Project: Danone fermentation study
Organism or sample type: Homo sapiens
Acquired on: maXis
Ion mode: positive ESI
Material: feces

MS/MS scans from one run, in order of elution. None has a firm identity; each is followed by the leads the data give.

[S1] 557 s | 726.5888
strong (>30%): 262.2541 [C18H32N+] 708.5777 [C42H78NO7+ loss of H2O]
medium (5-30%): 101.0703 250.2513 [C17H32N+] 263.2545 280.2632 [C18H34NO+] 528.5125 [C36H66NO+ loss of C6H14O7] 546.5223 [C36H68NO2+ loss of C6H12O6] 547.5375 686.4382 709.5767 723.5731 724.5735 726.5793 [C42H80NO8+ precursor]
weak (<5%): 87.0449 [C4H7O2+] 685.4348 708.4801 710.5790
Result: Tentatively the lipid HexCer 36:2;O2 (C42H79NO8, [M+H]+).

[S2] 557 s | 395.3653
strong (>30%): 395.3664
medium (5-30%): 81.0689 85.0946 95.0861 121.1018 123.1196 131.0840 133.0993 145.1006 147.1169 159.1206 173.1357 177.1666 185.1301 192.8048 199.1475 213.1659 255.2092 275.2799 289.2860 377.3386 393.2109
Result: Ion formula probably C29H47+. A better scan would help confirm this.

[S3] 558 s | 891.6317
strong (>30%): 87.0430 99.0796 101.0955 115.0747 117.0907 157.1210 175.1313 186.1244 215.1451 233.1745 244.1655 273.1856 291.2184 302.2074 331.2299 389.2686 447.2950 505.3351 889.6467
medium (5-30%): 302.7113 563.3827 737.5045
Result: Fragments with one fitting formula: 87.0430 C4H7O2+.

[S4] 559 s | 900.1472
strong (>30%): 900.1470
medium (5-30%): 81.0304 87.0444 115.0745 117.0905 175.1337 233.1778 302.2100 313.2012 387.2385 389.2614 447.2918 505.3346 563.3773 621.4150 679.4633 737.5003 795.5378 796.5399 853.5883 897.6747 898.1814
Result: Fragments with one fitting formula: 87.0444 C4H7O2+.

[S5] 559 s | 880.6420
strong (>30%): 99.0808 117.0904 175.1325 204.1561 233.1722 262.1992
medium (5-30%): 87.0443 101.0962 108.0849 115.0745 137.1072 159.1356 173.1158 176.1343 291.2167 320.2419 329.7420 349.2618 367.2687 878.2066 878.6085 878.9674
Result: Fragments with one fitting formula: 137.1072 C8H13N2+, 101.0962 C6H13O+, 99.0808 C6H11O+, 87.0443 C4H7O2+.

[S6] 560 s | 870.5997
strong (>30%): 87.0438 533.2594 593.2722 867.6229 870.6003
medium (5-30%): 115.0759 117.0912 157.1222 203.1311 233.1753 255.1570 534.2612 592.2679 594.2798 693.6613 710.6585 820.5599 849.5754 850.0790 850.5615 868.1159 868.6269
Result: Fragments with one fitting formula: 157.1222 C9H17O2+, 117.0912 C6H13O2+, 115.0759 C6H11O2+, 87.0438 C4H7O2+.

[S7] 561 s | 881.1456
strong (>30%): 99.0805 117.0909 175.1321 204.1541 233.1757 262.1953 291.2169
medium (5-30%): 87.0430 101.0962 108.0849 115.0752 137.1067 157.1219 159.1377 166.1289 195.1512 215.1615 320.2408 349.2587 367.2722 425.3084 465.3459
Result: Fragments with one fitting formula: 137.1067 C8H13N2+, 101.0962 C6H13O+, 99.0805 C6H11O+, 87.0430 C4H7O2+.

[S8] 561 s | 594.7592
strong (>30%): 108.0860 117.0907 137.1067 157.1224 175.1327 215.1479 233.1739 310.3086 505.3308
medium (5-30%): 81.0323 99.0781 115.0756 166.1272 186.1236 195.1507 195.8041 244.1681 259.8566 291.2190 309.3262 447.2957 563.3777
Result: Fragments with one fitting formula: 157.1224 C9H17O2+, 137.1067 C8H13N2+, 115.0756 C6H11O2+.

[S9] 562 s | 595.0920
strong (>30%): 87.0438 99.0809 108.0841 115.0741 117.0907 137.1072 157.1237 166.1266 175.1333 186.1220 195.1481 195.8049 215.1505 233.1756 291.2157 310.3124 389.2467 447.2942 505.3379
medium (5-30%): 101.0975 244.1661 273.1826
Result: Fragments with one fitting formula: 137.1072 C8H13N2+, 99.0809 C6H11O+, 87.0438 C4H7O2+.

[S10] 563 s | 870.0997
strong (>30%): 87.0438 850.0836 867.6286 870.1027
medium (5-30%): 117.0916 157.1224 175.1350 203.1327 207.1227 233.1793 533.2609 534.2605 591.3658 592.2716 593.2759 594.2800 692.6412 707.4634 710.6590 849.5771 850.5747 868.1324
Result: Fragments with one fitting formula: 157.1224 C9H17O2+, 117.0916 C6H13O2+, 87.0438 C4H7O2+.

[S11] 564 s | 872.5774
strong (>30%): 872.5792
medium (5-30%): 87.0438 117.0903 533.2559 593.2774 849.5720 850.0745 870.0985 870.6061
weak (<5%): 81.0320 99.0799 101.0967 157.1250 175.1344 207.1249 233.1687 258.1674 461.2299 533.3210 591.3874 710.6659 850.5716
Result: Fragments with one fitting formula: 101.0967 C6H13O+, 87.0438 C4H7O2+.

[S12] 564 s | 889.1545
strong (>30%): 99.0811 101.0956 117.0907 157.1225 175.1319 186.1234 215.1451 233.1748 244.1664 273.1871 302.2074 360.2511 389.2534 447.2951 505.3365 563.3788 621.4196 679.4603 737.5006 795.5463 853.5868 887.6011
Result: Fragments with one fitting formula: 157.1225 C9H17O2+, 99.0811 C6H11O+.

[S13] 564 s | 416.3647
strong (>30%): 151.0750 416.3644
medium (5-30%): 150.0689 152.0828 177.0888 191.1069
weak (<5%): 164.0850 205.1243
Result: Candidate ion formulas, none certain: C24H51NO2P+, score 0.18.

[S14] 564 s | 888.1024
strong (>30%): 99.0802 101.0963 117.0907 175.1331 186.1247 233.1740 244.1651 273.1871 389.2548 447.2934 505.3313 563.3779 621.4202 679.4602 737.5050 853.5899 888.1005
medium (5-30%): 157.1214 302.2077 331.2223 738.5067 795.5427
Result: Fragments with one fitting formula: 101.0963 C6H13O+.

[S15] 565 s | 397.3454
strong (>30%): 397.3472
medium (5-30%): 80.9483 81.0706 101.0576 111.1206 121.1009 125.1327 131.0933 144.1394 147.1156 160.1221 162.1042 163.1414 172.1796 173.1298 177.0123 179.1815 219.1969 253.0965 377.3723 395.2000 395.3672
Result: Ion formula probably C28H45O+.
